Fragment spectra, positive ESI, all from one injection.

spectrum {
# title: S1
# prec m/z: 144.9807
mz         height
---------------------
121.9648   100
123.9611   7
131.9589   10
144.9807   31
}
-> Reads as inorganic or metal-containing ion. Confidence 0.80. Elutes at 13.4 min.

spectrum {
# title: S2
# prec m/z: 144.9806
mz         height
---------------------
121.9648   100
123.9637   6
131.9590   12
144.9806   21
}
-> Reads as inorganic or metal-containing ion. A better scan would help confirm this. Confidence 0.75. Elutes at 13.5 min.

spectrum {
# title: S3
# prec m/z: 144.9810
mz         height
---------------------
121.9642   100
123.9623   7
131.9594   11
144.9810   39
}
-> Reads as inorganic or metal-containing ion. Confidence 0.80. Elutes at 13.5 min.

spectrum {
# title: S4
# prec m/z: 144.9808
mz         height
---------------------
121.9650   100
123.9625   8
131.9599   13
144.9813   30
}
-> Reads as inorganic or metal-containing ion. A better scan would help confirm this. Confidence 0.77. Elutes at 13.6 min.

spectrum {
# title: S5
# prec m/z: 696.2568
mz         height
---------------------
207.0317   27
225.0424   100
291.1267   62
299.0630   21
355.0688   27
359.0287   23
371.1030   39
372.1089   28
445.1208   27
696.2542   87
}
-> Reads as siloxane background ion. Confidence 0.95. Elutes at 13.6 min.

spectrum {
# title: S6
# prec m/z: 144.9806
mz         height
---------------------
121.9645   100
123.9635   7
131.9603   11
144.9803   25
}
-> Reads as inorganic or metal-containing ion. Confidence 0.80. Elutes at 13.6 min.

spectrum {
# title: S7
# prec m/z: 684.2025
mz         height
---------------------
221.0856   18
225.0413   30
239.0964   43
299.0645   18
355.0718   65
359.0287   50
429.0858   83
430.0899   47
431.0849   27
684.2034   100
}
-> Reads as siloxane background ion. Confidence 0.95. Elutes at 13.6 min.

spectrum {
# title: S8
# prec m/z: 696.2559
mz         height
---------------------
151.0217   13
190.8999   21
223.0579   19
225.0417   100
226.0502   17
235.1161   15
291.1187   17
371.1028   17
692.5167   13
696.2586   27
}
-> Reads as siloxane background ion. A better scan would help confirm this. Confidence 0.93. Elutes at 13.6 min.

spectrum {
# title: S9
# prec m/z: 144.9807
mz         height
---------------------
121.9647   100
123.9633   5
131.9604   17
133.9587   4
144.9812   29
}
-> Reads as inorganic or metal-containing ion. A better scan would help confirm this. Confidence 0.77. Elutes at 13.6 min.

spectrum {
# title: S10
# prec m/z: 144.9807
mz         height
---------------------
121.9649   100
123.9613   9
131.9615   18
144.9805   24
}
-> Reads as inorganic or metal-containing ion. Confidence 0.80. Elutes at 13.6 min.

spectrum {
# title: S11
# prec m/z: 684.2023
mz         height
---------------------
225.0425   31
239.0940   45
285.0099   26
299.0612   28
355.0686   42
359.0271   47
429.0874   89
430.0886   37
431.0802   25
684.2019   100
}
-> Reads as siloxane background ion. A better scan would help confirm this. Confidence 0.93. Elutes at 13.6 min.

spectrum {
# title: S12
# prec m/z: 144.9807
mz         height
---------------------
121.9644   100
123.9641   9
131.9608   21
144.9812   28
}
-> Reads as inorganic or metal-containing ion. Confidence 0.80. Elutes at 13.6 min.

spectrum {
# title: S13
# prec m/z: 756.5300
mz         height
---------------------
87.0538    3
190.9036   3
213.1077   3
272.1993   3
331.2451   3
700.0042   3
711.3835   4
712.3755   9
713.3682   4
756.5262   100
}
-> By mass alone: 87.0538 C3H7N2O+. Elutes at 13.6 min.

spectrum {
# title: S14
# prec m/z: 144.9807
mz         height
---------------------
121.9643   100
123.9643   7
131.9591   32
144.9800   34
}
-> Reads as inorganic or metal-containing ion. A better scan would help confirm this. Confidence 0.77. Elutes at 13.6 min.

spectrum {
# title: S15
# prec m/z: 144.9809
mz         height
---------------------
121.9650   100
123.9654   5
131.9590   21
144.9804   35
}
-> Reads as inorganic or metal-containing ion. Confidence 0.80. Elutes at 13.7 min.

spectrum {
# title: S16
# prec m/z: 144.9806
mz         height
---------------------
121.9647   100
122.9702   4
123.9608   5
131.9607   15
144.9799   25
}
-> Reads as inorganic or metal-containing ion. Confidence 0.80. Elutes at 13.7 min.

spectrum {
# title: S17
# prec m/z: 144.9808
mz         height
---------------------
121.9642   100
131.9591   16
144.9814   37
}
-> Reads as inorganic or metal-containing ion. A better scan would help confirm this. Confidence 0.76. Elutes at 13.7 min.

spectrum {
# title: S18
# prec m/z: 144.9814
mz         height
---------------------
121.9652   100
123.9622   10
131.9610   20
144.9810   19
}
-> Reads as inorganic or metal-containing ion. Confidence 0.80. Elutes at 13.7 min.

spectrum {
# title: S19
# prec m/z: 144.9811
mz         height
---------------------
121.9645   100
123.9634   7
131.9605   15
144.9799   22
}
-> Reads as inorganic or metal-containing ion. Confidence 0.80. Elutes at 13.7 min.

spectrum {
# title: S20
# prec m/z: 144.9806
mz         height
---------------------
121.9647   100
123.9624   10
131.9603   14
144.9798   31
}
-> Reads as inorganic or metal-containing ion. Confidence 0.80. Elutes at 13.7 min.

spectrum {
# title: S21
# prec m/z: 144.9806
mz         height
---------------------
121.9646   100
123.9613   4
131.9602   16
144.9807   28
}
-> Reads as inorganic or metal-containing ion. Confidence 0.80. Elutes at 13.7 min.

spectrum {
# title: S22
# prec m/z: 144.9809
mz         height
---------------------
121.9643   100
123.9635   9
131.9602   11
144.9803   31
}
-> Reads as inorganic or metal-containing ion. Confidence 0.80. Elutes at 13.7 min.

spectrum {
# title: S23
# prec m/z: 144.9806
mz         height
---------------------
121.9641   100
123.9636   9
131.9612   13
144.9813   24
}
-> Reads as inorganic or metal-containing ion. Confidence 0.80. Elutes at 13.8 min.

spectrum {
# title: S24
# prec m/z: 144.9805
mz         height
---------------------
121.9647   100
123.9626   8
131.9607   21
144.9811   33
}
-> Reads as inorganic or metal-containing ion. A better scan would help confirm this. Confidence 0.76. Elutes at 13.8 min.

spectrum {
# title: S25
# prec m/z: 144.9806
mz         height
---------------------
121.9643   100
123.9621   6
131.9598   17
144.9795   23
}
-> Reads as inorganic or metal-containing ion. A better scan would help confirm this. Confidence 0.75. Elutes at 13.8 min.

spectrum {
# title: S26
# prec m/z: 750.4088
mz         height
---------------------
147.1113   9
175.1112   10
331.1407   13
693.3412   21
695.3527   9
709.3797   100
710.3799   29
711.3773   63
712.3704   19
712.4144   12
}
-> By mass alone: 147.1113 C6H15N2O2+. Tentative formulas, best first: C39H60NO13+ (85% of fragment height). Elutes at 13.8 min.

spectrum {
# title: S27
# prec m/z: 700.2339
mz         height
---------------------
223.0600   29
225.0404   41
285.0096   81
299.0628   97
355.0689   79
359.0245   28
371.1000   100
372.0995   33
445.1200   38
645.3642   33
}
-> Reads as siloxane background ion. Confidence 0.95. Elutes at 13.8 min.

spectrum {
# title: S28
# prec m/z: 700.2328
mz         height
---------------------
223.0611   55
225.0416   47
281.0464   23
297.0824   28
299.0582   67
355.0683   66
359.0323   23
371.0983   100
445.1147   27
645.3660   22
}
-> Reads as siloxane background ion. A better scan would help confirm this. Confidence 0.93. Elutes at 13.9 min.

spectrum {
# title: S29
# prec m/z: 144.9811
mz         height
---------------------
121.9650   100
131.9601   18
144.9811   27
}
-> Reads as inorganic or metal-containing ion. Confidence 0.80. Elutes at 13.9 min.

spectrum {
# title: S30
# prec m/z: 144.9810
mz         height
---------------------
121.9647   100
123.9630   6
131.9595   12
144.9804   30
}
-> Reads as inorganic or metal-containing ion. Confidence 0.80. Elutes at 13.9 min.

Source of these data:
Organism or sample type: Citrus sinensis
Acquired on: maXis 4G
Study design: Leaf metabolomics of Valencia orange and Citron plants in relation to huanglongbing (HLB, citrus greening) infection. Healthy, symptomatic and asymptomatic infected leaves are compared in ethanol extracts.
Extract: ethanol
Material: leaf
Strain: Valencia orange
Title: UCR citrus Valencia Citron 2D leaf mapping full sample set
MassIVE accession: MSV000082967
